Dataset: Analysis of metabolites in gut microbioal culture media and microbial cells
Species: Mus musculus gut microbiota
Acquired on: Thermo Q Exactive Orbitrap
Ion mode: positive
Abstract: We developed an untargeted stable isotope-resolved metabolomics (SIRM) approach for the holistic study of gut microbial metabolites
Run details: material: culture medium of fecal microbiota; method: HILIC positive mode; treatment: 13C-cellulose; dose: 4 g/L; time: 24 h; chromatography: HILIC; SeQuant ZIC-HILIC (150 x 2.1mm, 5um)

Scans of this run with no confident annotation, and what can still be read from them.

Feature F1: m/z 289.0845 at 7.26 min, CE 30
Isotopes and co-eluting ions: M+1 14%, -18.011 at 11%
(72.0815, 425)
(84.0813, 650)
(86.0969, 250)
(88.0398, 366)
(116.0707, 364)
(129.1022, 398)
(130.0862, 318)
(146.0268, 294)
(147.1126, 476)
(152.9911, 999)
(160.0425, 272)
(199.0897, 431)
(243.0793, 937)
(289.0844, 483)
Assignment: Losses from the precursor: CH2O2 to 243.0793, C5H7NO3 to 160.0425. Low-mass fragments fit 147.1126 C6H15N2O2+, 116.0707 C5H10NO2+, 88.0398 C3H6NO2+, 86.0969 C5H12N+, 84.0813 C5H10N+, 72.0815 C4H10N+.

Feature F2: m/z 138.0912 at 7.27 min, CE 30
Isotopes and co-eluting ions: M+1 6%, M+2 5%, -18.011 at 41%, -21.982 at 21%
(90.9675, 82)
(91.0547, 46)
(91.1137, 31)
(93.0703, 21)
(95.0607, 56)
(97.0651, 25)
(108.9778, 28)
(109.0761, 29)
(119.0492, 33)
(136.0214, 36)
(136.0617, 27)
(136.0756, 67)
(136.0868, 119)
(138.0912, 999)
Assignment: C8H12NO+; most likely C8H11NO as [M+H]+. No structure assigned.

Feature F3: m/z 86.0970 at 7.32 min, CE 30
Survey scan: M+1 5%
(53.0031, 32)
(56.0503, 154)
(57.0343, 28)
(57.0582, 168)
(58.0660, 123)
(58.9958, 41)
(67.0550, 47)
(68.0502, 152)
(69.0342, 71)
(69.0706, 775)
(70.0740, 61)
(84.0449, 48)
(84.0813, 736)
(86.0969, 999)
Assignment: C5H12N+; most likely C5H11N as [M+H]+. No structure assigned. Confidence 0.75.
Peak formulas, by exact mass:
  56.0503: C3H6N+ (loss of C2H6)
  58.0660: C3H8N+ (loss of C2H4)
  69.0706: C5H9+ (loss of NH3)
  86.0969: precursor
Chance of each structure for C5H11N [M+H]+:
  Piperidine, C1CCNCC1: 0.19
  Cyclopentylamine, NC1CCCC1: 0.06
  something else: 0.75

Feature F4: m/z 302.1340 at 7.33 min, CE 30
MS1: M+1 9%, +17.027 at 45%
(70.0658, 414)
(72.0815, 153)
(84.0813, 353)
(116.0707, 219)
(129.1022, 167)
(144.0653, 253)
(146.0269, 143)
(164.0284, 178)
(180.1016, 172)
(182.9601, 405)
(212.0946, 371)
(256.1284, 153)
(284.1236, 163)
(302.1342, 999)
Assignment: Losses from the precursor: H2O to 284.1236, CH2O2 to 256.1284. Low-mass fragments fit 144.0653 C6H10NO3+, 116.0707 C5H10NO2+, 84.0813 C5H10N+, 72.0815 C4H10N+, 70.0658 C4H8N+.

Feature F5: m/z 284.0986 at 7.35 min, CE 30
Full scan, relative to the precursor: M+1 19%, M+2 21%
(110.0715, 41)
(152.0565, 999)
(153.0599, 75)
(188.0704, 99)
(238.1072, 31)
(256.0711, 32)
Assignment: [M+H]+ of C10H13N5O5; best candidate, uncertain: Guanosine, Nc1nc2c(ncn2C2OC(CO)C(O)C2O)c(=O)[nH]1. Class: Purine nucleosides. Confidence 0.63.
Peak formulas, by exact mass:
  110.0715: C5H8N3+ (loss of C5H6N2O5)
  152.0565: C5H6N5O+ (loss of C5H8O4)
Chance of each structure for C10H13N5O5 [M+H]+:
  Guanosine, Nc1nc2c(ncn2C2OC(CO)C(O)C2O)c(=O)[nH]1: 0.63
  something else: 0.37

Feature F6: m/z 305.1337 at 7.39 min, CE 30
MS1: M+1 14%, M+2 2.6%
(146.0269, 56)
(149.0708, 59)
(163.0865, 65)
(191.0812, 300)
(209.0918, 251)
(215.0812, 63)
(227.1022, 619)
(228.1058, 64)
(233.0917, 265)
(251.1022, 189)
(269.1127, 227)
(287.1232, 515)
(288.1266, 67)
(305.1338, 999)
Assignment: Likely Deoxyfructosazine, OCC(O)C(O)Cc1cnc(C(O)C(O)C(O)CO)cn1 or a close isomer (C12H20N2O7, [M+H]+). Class: Diazines. Confidence 0.71.
Peak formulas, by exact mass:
  149.0708: C8H9N2O+ (loss of C4H12O6)
  163.0865: C9H11N2O+ (loss of C3H10O6)
  191.0812: C10H11N2O2+ (loss of C2H10O5)
  209.0918: C10H13N2O3+ (loss of C2H8O4)
  215.0812: C12H11N2O2+ (loss of H10O5)
  227.1022: C10H15N2O4+ (loss of C2H6O3)
  233.0917: C12H13N2O3+ (loss of H8O4)
  251.1022: C12H15N2O4+ (loss of 3 H2O)
  269.1127: C12H17N2O5+ (loss of 2 H2O)
  287.1232: C12H19N2O6+ (loss of H2O)
  305.1338: precursor
Chance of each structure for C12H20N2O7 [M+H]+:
  Deoxyfructosazine, OCC(O)C(O)Cc1cnc(C(O)C(O)C(O)CO)cn1: 0.11
  OCC(O)C(O)Cc1cncc(C(O)C(O)C(O)CO)n1: 0.10
  something else: 0.79

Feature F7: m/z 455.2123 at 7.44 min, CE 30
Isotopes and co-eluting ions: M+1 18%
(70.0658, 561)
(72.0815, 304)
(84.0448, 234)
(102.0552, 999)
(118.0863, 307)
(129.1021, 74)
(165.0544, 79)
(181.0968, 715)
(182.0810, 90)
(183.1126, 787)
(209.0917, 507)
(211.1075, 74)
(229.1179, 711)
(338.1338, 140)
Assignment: C20H31N4O8+; most likely C20H30N4O8 as [M+H]+. No structure assigned. Class: Polypeptides. Confidence 0.86.
Peak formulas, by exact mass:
  70.0658: C4H8N+
  72.0815: C4H10N+
  84.0448: C4H6NO+
  102.0552: C4H8NO2+
  118.0863: C5H12NO2+
  129.1021: C6H13N2O+
  165.0544: C9H9O3+
  181.0968: C9H13N2O2+
  182.0810: C9H12NO3+
  183.1126: C9H15N2O2+
  209.0917: C10H13N2O3+
  211.1075: C10H15N2O3+
  229.1179: C10H17N2O4+
  338.1338: C15H20N3O6+ (loss of C5H11NO2)
Chance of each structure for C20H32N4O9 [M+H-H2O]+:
  CC(C)C(NC(=O)C(CCC(=O)O)NC(=O)C1CCCN1C(=O)C(N)CCC(=O)O)C(=O)O (in silico): 0.10
  something else: 0.90

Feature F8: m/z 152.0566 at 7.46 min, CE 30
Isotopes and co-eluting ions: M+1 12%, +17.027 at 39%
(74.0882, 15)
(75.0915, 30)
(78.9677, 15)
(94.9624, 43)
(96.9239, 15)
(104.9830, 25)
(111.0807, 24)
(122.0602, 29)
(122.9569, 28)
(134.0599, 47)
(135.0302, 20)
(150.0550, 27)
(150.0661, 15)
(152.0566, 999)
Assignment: Best ion formula, uncertain: C5H6N5O+. The call may need more than this one scan.

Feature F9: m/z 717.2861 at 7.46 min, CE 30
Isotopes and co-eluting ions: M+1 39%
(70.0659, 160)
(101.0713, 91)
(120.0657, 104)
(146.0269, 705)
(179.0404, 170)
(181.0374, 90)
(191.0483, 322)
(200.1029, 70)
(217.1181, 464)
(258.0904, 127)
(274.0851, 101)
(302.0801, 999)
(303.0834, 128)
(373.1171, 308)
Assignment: Low-mass fragments fit 120.0657 C4H10NO3+, 101.0713 C4H9N2O+, 70.0659 C4H8N+.

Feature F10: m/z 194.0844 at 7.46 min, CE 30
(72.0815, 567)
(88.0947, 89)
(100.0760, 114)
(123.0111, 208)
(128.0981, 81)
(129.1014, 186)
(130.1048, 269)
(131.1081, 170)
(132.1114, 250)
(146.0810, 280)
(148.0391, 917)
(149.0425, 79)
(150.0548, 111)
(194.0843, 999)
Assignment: The ion is C7H16NO3S+. Another ion of the same compound would help confirm this. The spectrum may be mixed.

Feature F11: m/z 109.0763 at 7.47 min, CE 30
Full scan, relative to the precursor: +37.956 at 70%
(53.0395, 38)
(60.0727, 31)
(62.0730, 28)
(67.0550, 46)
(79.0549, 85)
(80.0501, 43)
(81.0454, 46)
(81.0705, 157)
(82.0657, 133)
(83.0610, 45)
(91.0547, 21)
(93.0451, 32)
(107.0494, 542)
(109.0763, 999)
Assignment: C6H9N2+; most likely C6H8N2 as [M+H]+. No structure assigned.

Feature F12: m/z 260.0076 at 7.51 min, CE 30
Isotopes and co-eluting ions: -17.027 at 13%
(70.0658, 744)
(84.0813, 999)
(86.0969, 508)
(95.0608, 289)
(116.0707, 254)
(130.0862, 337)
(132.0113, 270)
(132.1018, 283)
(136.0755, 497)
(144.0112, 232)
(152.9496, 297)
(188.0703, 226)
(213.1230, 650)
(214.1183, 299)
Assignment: Low-mass fragments fit 95.0608 C5H7N2+.

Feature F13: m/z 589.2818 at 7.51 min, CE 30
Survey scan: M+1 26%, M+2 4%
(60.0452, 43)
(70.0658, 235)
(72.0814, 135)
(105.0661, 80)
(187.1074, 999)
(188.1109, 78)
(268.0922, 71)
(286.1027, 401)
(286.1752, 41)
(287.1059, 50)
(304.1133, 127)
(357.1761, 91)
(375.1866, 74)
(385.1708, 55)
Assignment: C24H41N6O11+; most likely C24H40N6O11 as [M+H]+. No structure assigned. Confidence 0.89.
Peak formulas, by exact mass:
  60.0452: C2H6NO+
  70.0658: C4H8N+
  72.0814: C4H10N+
  105.0661: C3H9N2O2+
  187.1074: C8H15N2O3+

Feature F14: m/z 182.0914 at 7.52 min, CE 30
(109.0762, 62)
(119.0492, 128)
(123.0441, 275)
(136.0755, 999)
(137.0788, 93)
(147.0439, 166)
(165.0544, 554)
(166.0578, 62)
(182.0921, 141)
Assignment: Best ion formula, uncertain: C8H12N3O2+. The spectrum may be mixed.

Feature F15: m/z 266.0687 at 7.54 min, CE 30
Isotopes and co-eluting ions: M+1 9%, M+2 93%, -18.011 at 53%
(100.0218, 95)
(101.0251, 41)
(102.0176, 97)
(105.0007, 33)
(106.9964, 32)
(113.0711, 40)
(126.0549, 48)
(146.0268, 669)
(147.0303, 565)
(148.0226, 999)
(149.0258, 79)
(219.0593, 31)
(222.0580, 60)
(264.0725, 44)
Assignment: Best ion formula, uncertain: C9H16NO6S+. Confidence 0.60.
Peak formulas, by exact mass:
  100.0218: C4H6NS+ (loss of C5H10O6)
  126.0549: C6H8NO2+ (loss of C3H8O4S)
  146.0268: C5H8NO2S+ (loss of C4H8O4)
  148.0226: C8H6NS+ (loss of CH10O6)
